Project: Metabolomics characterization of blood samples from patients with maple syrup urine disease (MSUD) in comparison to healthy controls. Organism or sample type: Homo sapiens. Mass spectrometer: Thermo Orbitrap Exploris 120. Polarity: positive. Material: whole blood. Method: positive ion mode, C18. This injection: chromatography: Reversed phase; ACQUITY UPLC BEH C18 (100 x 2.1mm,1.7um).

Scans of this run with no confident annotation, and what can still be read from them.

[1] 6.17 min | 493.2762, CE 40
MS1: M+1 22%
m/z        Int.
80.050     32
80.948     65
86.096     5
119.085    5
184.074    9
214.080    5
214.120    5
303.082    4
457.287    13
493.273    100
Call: Small ions: 119.085 C9H11+, 86.096 C5H12N+, 80.050 C5H6N+.

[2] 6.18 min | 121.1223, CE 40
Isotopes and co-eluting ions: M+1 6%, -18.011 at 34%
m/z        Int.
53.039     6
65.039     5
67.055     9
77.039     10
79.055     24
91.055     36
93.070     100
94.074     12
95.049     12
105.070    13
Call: No annotation.

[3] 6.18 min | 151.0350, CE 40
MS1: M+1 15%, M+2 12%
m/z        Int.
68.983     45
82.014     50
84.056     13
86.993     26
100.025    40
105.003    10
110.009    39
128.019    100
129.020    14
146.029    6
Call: Likely magnesium adduct ion: MgC5H7N2O2+. (p = 0.79)
